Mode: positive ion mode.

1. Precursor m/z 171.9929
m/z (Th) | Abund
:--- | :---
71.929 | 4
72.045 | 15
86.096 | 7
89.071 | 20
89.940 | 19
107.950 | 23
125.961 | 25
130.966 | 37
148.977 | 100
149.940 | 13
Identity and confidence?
Reads as inorganic or metal-containing ion. (p = 0.80). It comes off at 0.6 min.

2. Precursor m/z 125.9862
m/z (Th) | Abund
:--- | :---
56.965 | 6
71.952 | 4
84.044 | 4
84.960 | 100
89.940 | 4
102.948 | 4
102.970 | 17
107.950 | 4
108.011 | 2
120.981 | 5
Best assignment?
Likely calcium adduct ion: CaC3H4NO2+. (p = 0.65). It comes off at 0.6 min.

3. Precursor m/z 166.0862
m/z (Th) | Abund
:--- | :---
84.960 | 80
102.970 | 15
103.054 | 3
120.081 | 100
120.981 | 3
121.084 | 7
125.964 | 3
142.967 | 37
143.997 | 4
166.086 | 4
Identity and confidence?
Likely Phenylalanine, NC(Cc1ccccc1)C(=O)O (C9H11NO2, [M+H]+). Much of the strong signal is not assigned to this ion. It comes off at 0.6 min.

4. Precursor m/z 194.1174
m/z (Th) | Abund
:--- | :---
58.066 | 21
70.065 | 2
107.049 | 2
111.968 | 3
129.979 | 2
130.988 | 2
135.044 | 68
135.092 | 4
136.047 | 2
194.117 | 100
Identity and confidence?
Tentatively (4-carboxyphenyl)methyl-trimethylazanium, C[N+](C)(C)Cc1ccc(C(=O)O)cc1 (C11H16NO2, [M]+). (p = 0.57). It comes off at 0.8 min.
Annotated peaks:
194.117: precursor
135.044: C8H7O2+
58.066: C3H8N+
Candidates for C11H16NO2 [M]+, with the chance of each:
(4-carboxyphenyl)methyl-trimethylazanium, C[N+](C)(C)Cc1ccc(C(=O)O)cc1, p=57%
(3-carboxyphenyl)methyl-trimethylazanium, C[N+](C)(C)Cc1cccc(C(=O)O)c1, p=6%
other, p=37%

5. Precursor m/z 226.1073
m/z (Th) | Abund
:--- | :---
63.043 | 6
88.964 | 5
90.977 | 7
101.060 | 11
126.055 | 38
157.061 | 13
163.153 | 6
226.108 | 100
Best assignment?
Tentative composition C11H16NO4+. (p = 0.63). It comes off at 0.9 min.
Annotated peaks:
226.108: precursor
126.055: C6H8NO2+
101.060: C5H9O2+
63.043: C2H7O2+
Candidates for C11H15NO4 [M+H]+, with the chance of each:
5-(3-hydroxy-2-methyl-4-oxo-1-pyridinyl)pentanoic acid, Cc1c(O)c(=O)ccn1CCCCC(=O)O, p=35%
other, p=65%

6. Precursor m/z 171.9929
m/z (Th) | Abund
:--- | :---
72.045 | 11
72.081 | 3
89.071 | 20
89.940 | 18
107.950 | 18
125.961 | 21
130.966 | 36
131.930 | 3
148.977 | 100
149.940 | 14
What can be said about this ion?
Reads as inorganic or metal-containing ion. (p = 0.80). It comes off at 1.0 min.

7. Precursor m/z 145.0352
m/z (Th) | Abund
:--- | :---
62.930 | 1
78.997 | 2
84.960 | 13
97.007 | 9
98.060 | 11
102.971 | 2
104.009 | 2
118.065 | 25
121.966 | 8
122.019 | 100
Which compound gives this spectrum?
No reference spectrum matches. No confident formula. It comes off at 1.0 min.

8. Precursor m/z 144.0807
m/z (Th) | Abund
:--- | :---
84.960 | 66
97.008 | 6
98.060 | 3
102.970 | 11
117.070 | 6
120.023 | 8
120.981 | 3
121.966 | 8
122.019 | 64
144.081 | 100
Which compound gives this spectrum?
Reads as inorganic or metal-containing ion. This scan alone may not settle the call. (p = 0.78). It comes off at 1.1 min.

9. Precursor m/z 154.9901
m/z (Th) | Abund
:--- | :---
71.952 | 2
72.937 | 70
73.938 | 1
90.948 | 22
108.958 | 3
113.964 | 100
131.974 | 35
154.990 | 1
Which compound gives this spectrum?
Reads as inorganic or metal-containing ion. (p = 0.80). It comes off at 1.2 min.

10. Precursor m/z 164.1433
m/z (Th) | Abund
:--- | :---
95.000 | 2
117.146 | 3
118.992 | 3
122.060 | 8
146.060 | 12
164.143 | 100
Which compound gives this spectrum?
Tentative composition C11H18N+. It comes off at 1.3 min.

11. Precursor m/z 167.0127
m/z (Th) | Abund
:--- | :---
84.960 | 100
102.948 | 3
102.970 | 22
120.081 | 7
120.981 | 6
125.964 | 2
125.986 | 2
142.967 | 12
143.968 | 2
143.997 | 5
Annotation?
Likely calcium adduct ion: CaC5H7N2O2+. (p = 0.86). It comes off at 1.3 min.

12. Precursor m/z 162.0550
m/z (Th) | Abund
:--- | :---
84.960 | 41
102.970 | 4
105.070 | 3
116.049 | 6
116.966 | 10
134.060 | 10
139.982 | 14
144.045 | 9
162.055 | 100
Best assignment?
Tentative composition C9H8NO2+. It comes off at 1.4 min.

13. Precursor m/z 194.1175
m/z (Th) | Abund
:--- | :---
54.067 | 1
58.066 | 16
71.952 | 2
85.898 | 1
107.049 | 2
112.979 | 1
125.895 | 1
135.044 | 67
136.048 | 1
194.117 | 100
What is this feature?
Tentatively (4-carboxyphenyl)methyl-trimethylazanium, C[N+](C)(C)Cc1ccc(C(=O)O)cc1 (C11H16NO2, [M]+). (p = 0.58). It comes off at 1.5 min.
Annotated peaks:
194.117: precursor
135.044: C8H7O2+
58.066: C3H8N+
Candidates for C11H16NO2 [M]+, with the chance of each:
(4-carboxyphenyl)methyl-trimethylazanium, C[N+](C)(C)Cc1ccc(C(=O)O)cc1, p=58%
(3-carboxyphenyl)methyl-trimethylazanium, C[N+](C)(C)Cc1cccc(C(=O)O)c1, p=6%
other, p=36%

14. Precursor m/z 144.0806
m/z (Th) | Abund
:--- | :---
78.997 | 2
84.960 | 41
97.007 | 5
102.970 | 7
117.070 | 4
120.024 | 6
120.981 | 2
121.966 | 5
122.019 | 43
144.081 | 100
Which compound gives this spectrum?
Reads as inorganic or metal-containing ion. This scan alone may not settle the call. (p = 0.78). It comes off at 1.5 min.

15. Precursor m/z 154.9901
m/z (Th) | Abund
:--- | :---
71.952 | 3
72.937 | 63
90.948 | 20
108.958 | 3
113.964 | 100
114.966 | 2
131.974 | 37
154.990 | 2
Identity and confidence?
Reads as inorganic or metal-containing ion. (p = 0.80). It comes off at 1.6 min.

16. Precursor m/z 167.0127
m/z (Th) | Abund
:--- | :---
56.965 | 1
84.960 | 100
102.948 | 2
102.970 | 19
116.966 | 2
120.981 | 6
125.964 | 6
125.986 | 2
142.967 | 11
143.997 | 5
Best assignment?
Reads as inorganic or metal-containing ion. (p = 0.80). It comes off at 1.7 min.

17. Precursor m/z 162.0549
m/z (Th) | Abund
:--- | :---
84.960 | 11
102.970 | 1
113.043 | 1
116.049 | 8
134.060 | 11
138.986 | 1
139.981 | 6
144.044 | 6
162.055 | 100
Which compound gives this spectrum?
Tentative composition C9H8NO2+. (p = 0.60). It comes off at 1.8 min.
Annotated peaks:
162.055: precursor
144.044: C9H6NO+
134.060: C8H8NO+
116.049: C8H6N+
Candidates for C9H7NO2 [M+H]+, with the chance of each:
quinoline-2,6-diol, Oc1ccc2nc(O)ccc2c1, p=6%
Quinoline-4,8-diol, Oc1ccnc2c(O)cccc12, p=4%
2,8-Quinolinediol, O=c1ccc2cccc(O)c2[nH]1, p=4%
2,4-Quinolinediol, Oc1cc(O)c2ccccc2n1, p=4%
other, p=82%

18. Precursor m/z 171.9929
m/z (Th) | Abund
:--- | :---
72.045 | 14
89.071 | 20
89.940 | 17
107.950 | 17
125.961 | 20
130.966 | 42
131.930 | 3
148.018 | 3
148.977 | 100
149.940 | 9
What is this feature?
Reads as inorganic or metal-containing ion. (p = 0.80). It comes off at 1.8 min.

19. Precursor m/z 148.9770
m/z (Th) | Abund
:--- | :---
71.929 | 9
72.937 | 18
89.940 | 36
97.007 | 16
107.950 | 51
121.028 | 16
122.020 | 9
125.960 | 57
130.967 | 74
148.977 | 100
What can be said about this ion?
Reads as inorganic or metal-containing ion. (p = 0.80). It comes off at 1.8 min.

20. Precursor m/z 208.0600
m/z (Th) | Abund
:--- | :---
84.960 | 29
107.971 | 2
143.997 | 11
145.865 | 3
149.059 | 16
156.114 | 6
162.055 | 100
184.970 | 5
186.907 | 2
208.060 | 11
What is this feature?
C10H10NO4+; most likely C10H9NO4 as [M+H]+. No structure assigned. (p = 0.89). It comes off at 1.9 min.
Annotated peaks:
208.060: precursor
162.055: C9H8NO2+
149.059: C9H9O2+

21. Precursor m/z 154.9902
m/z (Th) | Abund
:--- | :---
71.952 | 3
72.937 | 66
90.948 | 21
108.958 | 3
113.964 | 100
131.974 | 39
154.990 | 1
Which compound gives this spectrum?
Reads as inorganic or metal-containing ion. (p = 0.80). It comes off at 2.0 min.

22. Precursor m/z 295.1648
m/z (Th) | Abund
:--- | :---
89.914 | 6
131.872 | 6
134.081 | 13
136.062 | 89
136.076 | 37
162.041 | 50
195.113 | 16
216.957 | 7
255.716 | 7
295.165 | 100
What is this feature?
Tentative composition C15H23N2O4+. This scan alone may not settle the call. It comes off at 2.0 min.

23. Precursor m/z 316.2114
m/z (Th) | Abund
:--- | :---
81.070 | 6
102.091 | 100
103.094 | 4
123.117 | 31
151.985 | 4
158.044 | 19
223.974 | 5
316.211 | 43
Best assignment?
C16H30NO5+; most likely C16H29NO5 as [M+H]+. No structure assigned. Class: Fatty Acyls. (p = 0.88). It comes off at 2.0 min.
Annotated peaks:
316.211: precursor
158.044: C6H8NO4+
123.117: C9H15+
102.091: C5H12NO+
81.070: C6H9+
Candidates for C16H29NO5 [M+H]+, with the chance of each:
COC(=O)CCC(=O)OCCN1C(C)(C)CC(O)CC1(C)C, p=11%
CC1(C)CC(OC(=O)CCCC(=O)O)CC(C)(C)N1CCO (in silico), p=3%
COC(=O)CCC(=O)OC1CC(C)(C)N(CCO)C(C)(C)C1 (in silico), p=3%
other, p=83%

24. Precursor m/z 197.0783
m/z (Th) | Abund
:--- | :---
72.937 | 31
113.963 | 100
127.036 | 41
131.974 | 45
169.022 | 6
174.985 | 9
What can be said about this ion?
Tentative composition C8H14NaO4+. This scan alone may not settle the call. Much of the strong signal is not assigned to this ion. It comes off at 2.1 min.

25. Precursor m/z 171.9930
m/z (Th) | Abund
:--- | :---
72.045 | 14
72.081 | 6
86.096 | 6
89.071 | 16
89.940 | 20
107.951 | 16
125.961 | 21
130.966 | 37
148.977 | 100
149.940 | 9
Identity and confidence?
Reads as inorganic or metal-containing ion. (p = 0.80). It comes off at 2.2 min.

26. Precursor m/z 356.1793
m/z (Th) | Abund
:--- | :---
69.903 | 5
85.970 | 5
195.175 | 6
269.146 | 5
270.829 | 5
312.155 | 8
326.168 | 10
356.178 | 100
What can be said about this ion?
Tentative composition C14H27N3NaO6+. This scan alone may not settle the call. It comes off at 2.2 min.

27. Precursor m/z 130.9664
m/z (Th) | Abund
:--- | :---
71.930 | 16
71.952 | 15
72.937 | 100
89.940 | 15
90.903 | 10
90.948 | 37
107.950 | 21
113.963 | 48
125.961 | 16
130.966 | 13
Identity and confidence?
Reads as inorganic or metal-containing ion. (p = 0.80). It comes off at 2.3 min.

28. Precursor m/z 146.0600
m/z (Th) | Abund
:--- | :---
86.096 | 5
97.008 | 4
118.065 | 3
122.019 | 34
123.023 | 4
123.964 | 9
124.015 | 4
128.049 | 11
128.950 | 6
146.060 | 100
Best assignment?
Composition C9H8NO+; not identified further. It comes off at 2.3 min.

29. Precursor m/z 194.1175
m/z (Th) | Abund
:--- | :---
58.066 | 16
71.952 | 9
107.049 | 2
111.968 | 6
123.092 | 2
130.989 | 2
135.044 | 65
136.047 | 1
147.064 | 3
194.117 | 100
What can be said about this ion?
C11H16NO2+; most likely C11H16NO2 as [M]+. No structure assigned. This scan alone may not settle the call. (p = 0.76). It comes off at 2.3 min.
Annotated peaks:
194.117: precursor
135.044: C8H7O2+
58.066: C3H8N+
Candidates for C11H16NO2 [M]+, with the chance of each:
(4-carboxyphenyl)methyl-trimethylazanium, C[N+](C)(C)Cc1ccc(C(=O)O)cc1, p=43%
(3-carboxyphenyl)methyl-trimethylazanium, C[N+](C)(C)Cc1cccc(C(=O)O)c1, p=3%
other, p=54%

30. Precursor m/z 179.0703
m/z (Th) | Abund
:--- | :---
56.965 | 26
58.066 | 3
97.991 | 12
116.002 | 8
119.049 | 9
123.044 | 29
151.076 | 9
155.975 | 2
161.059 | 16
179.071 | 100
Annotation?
C10H11O3+; most likely C10H10O3 as [M+H]+. No structure assigned. (p = 0.76). It comes off at 2.3 min.
Annotated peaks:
179.071: precursor
161.059: C10H9O2+
151.076: C9H11O2+
123.044: C7H7O2+
119.049: C8H7O+
Candidates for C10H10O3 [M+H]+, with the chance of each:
5,6-dihydroxy-2-methyl-2,3-dihydroinden-1-one, CC1Cc2cc(O)c(O)cc2C1=O, p=9%
Coniferyl aldehyde, COc1cc(C=CC=O)ccc1O, p=5%
other, p=86%

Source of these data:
Sample origin: Rattus
Mass spectrometer: Q Exactive
Preparation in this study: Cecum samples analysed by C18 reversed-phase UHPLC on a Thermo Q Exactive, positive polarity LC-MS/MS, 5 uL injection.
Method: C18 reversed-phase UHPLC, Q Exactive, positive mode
Material: cecum
Data set: SEED - Rat Cecum
Keywords: SEED, CMI, rat, cecum
